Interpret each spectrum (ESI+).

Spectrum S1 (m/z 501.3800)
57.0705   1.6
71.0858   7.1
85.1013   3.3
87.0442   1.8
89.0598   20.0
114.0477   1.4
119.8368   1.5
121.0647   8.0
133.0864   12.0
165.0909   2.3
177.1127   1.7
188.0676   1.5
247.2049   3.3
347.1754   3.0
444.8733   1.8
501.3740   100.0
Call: Formula candidates: C28H53O7+, score 0.22. Low-mass fragments fit 121.0647 C8H9O+, 89.0598 C4H9O2+, 87.0442 C4H7O2+, 85.1013 C6H13+, 71.0858 C5H11+, 57.0705 C4H9+. Eluted at 9.6 min.

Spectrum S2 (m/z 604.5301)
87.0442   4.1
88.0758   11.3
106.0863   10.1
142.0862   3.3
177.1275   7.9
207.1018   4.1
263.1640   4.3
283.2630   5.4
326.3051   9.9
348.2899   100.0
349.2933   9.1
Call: Ion formula probably C38H70NO4+. Eluted at 9.6 min.
Peak formulas, by exact mass: 87.0442 C4H7O2+; 88.0758 C4H10NO+; 106.0863 C4H12NO2+; 177.1275 C12H17O+; 207.1018 C12H15O3+; 263.1640 C16H23O3+; 283.2630 C18H35O2+; 326.3051 C20H40NO2+; 348.2899 C22H38NO2+

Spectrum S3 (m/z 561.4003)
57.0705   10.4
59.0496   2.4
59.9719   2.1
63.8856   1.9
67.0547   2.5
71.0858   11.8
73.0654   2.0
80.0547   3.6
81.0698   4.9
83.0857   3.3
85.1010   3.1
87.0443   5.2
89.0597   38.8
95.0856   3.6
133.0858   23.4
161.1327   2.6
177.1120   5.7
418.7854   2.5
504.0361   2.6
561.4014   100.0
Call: Formula candidates: C30H57O9+, score 0.44. Low-mass fragments fit 161.1327 C12H17+, 95.0856 C7H11+, 89.0597 C4H9O2+, 87.0443 C4H7O2+, 85.1010 C6H13+, 83.0857 C6H11+, 81.0698 C6H9+, 73.0654 C4H9O+, 71.0858 C5H11+, 67.0547 C5H7+, 59.0496 C3H7O+, 57.0705 C4H9+. Eluted at 9.6 min.

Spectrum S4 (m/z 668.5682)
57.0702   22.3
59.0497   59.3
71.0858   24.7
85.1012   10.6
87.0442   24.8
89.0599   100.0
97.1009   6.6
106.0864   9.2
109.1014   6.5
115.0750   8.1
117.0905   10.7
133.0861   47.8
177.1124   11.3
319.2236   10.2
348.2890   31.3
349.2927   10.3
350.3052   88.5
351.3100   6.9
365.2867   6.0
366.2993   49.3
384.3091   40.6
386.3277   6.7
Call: Low-mass fragments fit 109.1014 C8H13+, 106.0864 C4H12NO2+, 97.1009 C7H13+, 89.0599 C4H9O2+, 87.0442 C4H7O2+, 85.1012 C6H13+, 71.0858 C5H11+, 59.0497 C3H7O+, 57.0702 C4H9+. Eluted at 9.6 min.

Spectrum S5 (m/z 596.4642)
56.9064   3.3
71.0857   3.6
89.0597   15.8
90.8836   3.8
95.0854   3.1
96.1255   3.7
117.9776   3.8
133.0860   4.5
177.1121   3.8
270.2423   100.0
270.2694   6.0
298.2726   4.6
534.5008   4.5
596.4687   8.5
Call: Formula candidates: C31H67NO7P+, score 0.70. The first would be C31H66NO7P as [M+H]+. Low-mass fragments fit 89.0597 C4H9O2+. Eluted at 9.7 min.

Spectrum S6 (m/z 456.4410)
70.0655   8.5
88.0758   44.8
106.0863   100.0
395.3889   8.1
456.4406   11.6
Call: [M+H]+ of C28H57NO3; probably N,N-bis(2-hydroxyethyl)tetracosanamide, CCCCCCCCCCCCCCCCCCCCCCCC(=O)N(CCO)CCO or a near isomer. Likely class: Fatty Acyls. Eluted at 9.7 min.
Peak formulas, by exact mass: 70.0655 C4H8N+; 88.0758 C4H10NO+; 106.0863 C4H12NO2+; 395.3889 C26H51O2+ loss of C2H7NO; 456.4406 C28H58NO3+ precursor
Chance of each structure for C28H57NO3 [M+H]+: 0.83 N,N-bis(2-hydroxyethyl)tetracosanamide, CCCCCCCCCCCCCCCCCCCCCCCC(=O)N(CCO)CCO; 0.17 none of these

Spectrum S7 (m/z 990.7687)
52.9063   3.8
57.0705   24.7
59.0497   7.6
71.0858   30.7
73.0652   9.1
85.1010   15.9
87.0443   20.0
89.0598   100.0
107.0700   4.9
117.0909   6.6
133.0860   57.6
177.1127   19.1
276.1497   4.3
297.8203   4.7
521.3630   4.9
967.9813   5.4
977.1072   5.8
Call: Low-mass fragments fit 117.0909 C6H13O2+, 89.0598 C4H9O2+, 87.0443 C4H7O2+, 85.1010 C6H13+, 73.0652 C4H9O+, 71.0858 C5H11+, 59.0497 C3H7O+, 57.0705 C4H9+. Eluted at 9.7 min.

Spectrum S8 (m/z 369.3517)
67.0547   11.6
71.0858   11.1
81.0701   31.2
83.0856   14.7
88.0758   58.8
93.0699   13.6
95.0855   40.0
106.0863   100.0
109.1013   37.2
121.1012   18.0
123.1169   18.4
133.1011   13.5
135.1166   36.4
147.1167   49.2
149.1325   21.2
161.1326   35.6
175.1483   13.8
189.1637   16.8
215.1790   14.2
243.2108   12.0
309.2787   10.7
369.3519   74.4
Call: The ion is C27H45+. Likely class: Steroids and steroid derivatives. Eluted at 9.7 min.
Peak formulas, by exact mass: 67.0547 C5H7+; 71.0858 C5H11+; 81.0701 C6H9+; 83.0856 C6H11+; 93.0699 C7H9+; 95.0855 C7H11+; 109.1013 C8H13+; 121.1012 C9H13+; 123.1169 C9H15+; 135.1166 C10H15+; 147.1167 C11H15+; 149.1325 C11H17+; 161.1326 C12H17+; 175.1483 C13H19+ loss of C14H26; 189.1637 C14H21+ loss of C13H24; 215.1790 C16H23+ loss of C11H22; 243.2108 C18H27+ loss of C9H18; 369.3519 C27H45+ precursor

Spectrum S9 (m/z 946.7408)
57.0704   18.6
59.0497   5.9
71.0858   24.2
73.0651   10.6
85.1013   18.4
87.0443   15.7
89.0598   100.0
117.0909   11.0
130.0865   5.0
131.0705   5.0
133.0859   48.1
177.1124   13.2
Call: Low-mass fragments fit 131.0705 C6H11O3+, 130.0865 C6H12NO2+, 117.0909 C6H13O2+, 89.0598 C4H9O2+, 87.0443 C4H7O2+, 85.1013 C6H13+, 73.0651 C4H9O+, 71.0858 C5H11+, 59.0497 C3H7O+, 57.0704 C4H9+. Eluted at 9.7 min.

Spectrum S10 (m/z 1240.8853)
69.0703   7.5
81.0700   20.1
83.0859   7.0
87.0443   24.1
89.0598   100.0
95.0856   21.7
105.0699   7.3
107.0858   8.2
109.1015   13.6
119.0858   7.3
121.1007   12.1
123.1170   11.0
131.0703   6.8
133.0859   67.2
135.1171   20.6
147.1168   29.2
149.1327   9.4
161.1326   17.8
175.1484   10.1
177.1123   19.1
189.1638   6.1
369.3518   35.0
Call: Low-mass fragments fit 161.1326 C12H17+, 149.1327 C11H17+, 147.1168 C11H15+, 135.1171 C10H15+, 131.0703 C6H11O3+, 123.1170 C9H15+, 121.1007 C9H13+, 119.0858 C9H11+, 109.1015 C8H13+, 107.0858 C8H11+, 105.0699 C8H9+, 95.0856 C7H11+, 89.0598 C4H9O2+, 87.0443 C4H7O2+, 83.0859 C6H11+, 81.0700 C6H9+, 69.0703 C5H9+. Eluted at 9.7 min.

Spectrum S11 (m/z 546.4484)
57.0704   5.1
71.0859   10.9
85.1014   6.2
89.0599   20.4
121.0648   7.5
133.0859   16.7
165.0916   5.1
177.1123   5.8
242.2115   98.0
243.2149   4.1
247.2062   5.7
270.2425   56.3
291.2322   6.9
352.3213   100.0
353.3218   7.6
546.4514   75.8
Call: Low-mass fragments fit 165.0916 C10H13O2+, 121.0648 C8H9O+, 89.0599 C4H9O2+, 85.1014 C6H13+, 71.0859 C5H11+, 57.0704 C4H9+. Eluted at 9.7 min.

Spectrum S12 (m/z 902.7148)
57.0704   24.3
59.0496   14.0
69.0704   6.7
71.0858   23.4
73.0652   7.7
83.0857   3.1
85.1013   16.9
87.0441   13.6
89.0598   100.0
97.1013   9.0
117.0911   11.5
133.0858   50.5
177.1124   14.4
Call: Low-mass fragments fit 117.0911 C6H13O2+, 97.1013 C7H13+, 89.0598 C4H9O2+, 87.0441 C4H7O2+, 85.1013 C6H13+, 73.0652 C4H9O+, 71.0858 C5H11+, 69.0704 C5H9+, 59.0496 C3H7O+, 57.0704 C4H9+. Eluted at 9.7 min.

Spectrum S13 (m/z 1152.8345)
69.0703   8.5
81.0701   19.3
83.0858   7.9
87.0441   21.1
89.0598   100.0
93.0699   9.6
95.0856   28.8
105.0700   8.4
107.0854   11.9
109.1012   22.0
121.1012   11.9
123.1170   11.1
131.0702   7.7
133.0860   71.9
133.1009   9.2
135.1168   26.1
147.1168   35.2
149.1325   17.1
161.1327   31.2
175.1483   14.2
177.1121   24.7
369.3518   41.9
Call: Low-mass fragments fit 161.1327 C12H17+, 149.1325 C11H17+, 147.1168 C11H15+, 135.1168 C10H15+, 131.0702 C6H11O3+, 123.1170 C9H15+, 121.1012 C9H13+, 109.1012 C8H13+, 107.0854 C8H11+, 105.0700 C8H9+, 95.0856 C7H11+, 93.0699 C7H9+, 89.0598 C4H9O2+, 87.0441 C4H7O2+, 83.0858 C6H11+, 81.0701 C6H9+, 69.0703 C5H9+. Eluted at 9.8 min.

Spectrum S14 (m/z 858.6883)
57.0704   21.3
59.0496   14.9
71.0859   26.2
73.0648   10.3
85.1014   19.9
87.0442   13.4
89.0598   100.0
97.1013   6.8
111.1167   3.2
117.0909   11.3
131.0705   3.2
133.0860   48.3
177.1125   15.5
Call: Ion C45H96NO13+, likely [M+NH4]+ of C45H92O13; structure open. Likely class: Organooxygen compounds. Eluted at 9.8 min.
Peak formulas, by exact mass: 57.0704 C4H9+; 59.0496 C3H7O+; 71.0859 C5H11+; 73.0648 C4H9O+; 85.1014 C6H13+; 87.0442 C4H7O2+; 97.1013 C7H13+; 117.0909 C6H13O2+
Chance of each structure for C45H92O13 [M+NH4]+: 0.13 CCCCCCCCCCCCOCCOCCOCCOCCOCCOCCOCCOCCOCCOCCOCCOCCOCCCCCCCCC (in silico); 0.07 CCCCCCCCCCCCCCCOCC(C)OCC(C)OCC(C)OCC(C)OCC(C)OCC(C)OCCOCCOCCOCCOCCOCCO; 0.80 none of these

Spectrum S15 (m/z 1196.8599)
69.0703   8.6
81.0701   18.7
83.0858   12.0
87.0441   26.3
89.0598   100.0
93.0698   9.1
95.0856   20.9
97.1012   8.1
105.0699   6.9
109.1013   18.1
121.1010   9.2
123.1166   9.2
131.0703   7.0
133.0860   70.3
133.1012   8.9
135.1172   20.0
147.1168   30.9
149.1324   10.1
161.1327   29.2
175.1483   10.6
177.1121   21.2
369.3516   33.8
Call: Low-mass fragments fit 161.1327 C12H17+, 149.1324 C11H17+, 147.1168 C11H15+, 135.1172 C10H15+, 131.0703 C6H11O3+, 123.1166 C9H15+, 121.1010 C9H13+, 109.1013 C8H13+, 105.0699 C8H9+, 97.1012 C7H13+, 95.0856 C7H11+, 93.0698 C7H9+, 89.0598 C4H9O2+, 87.0441 C4H7O2+, 83.0858 C6H11+, 81.0701 C6H9+, 69.0703 C5H9+. Eluted at 9.8 min.

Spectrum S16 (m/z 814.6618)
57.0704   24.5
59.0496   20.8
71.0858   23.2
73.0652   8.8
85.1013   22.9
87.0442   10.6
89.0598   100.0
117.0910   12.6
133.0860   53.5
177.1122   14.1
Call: Tentatively CCCCCCCCCCCCCCCCCCOCCOCCOCCCCCOCCOCCOCCOCCOCCOCCOCCOCCO or a related isomer (C43H88O12, [M+NH4]+). Eluted at 9.8 min.
Peak formulas, by exact mass: 57.0704 C4H9+; 59.0496 C3H7O+; 71.0858 C5H11+; 73.0652 C4H9O+; 85.1013 C6H13+; 87.0442 C4H7O2+; 117.0910 C6H13O2+

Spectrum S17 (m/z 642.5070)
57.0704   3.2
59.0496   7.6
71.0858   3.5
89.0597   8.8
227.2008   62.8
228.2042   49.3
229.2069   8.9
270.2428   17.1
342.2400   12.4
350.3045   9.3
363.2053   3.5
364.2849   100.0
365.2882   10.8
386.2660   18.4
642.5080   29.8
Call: Low-mass fragments fit 89.0597 C4H9O2+, 59.0496 C3H7O+. Eluted at 9.8 min.

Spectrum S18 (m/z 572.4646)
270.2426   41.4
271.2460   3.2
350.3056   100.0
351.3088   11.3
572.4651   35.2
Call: Formula candidates: C36H62NO4+, score 0.15. Eluted at 9.8 min.

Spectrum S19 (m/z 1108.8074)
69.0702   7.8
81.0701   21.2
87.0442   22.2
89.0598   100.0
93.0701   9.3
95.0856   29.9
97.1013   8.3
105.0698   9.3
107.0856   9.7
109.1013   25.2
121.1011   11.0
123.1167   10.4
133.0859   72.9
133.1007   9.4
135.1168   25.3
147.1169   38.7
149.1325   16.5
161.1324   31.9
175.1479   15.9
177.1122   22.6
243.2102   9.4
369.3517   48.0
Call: Low-mass fragments fit 161.1324 C12H17+, 149.1325 C11H17+, 147.1169 C11H15+, 135.1168 C10H15+, 123.1167 C9H15+, 121.1011 C9H13+, 109.1013 C8H13+, 107.0856 C8H11+, 105.0698 C8H9+, 97.1013 C7H13+, 95.0856 C7H11+, 93.0701 C7H9+, 89.0598 C4H9O2+, 87.0442 C4H7O2+, 81.0701 C6H9+, 69.0702 C5H9+. Eluted at 9.8 min.

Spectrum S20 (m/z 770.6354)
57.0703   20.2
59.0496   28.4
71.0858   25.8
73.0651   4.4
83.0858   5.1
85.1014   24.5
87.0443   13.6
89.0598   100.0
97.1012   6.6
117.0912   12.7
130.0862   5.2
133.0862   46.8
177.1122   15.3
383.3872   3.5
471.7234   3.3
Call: Low-mass fragments fit 130.0862 C6H12NO2+, 117.0912 C6H13O2+, 97.1012 C7H13+, 89.0598 C4H9O2+, 87.0443 C4H7O2+, 85.1014 C6H13+, 83.0858 C6H11+, 71.0858 C5H11+, 59.0496 C3H7O+, 57.0703 C4H9+. Eluted at 9.8 min.

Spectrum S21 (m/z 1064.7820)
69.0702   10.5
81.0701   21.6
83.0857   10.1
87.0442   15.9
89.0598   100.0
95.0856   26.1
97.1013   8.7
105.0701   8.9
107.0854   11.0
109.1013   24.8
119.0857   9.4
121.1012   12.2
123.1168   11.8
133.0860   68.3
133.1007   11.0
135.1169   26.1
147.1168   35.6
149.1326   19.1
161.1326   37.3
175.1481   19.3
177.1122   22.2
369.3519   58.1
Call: Low-mass fragments fit 161.1326 C12H17+, 149.1326 C11H17+, 147.1168 C11H15+, 135.1169 C10H15+, 123.1168 C9H15+, 121.1012 C9H13+, 119.0857 C9H11+, 109.1013 C8H13+, 107.0854 C8H11+, 105.0701 C8H9+, 97.1013 C7H13+, 95.0856 C7H11+, 89.0598 C4H9O2+, 87.0442 C4H7O2+, 83.0857 C6H11+, 81.0701 C6H9+, 69.0702 C5H9+. Eluted at 9.8 min.

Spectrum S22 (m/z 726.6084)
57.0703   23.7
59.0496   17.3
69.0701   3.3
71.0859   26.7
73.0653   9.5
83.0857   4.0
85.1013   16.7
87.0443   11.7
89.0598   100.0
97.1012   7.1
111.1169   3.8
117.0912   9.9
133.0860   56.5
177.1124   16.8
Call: Ion C39H84NO10+, likely [M+NH4]+ of C39H80O10; structure open. Likely class: Organooxygen compounds. Eluted at 9.8 min.
Peak formulas, by exact mass: 57.0703 C4H9+; 59.0496 C3H7O+; 71.0859 C5H11+; 73.0653 C4H9O+; 85.1013 C6H13+; 87.0443 C4H7O2+; 97.1012 C7H13+; 117.0912 C6H13O2+
Chance of each structure for C39H80O10 [M+NH4]+: 0.21 CCCCCCCCCCCCCOCCOCCOCCOCCOCCOCCOCCOCCOCCOCCCCCCCC; 0.09 CCCCCCCCCCCCCCCCOCCOCCOCCOCCOCCOCCOCCOCCOCCOCCCCC; 0.05 CCCCCCCCCCCCCCCOCCOCCOCCOCCOCCOCCOCCOCCOCCOCCCCCC; 0.65 none of these

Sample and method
Species: Mus musculus
Mass spectrometer: Q Exactive
This injection: material: serum; health: healthy; method: C18 reverse phase, positive mode, Q Exactive; extract: methanol-water (4:1); treatment: control (no sleep deprivation); strain: C57BL/6N
Data set: ONR Primary - plasma
Keywords: sleep, GNPS, plasma, metabolomics
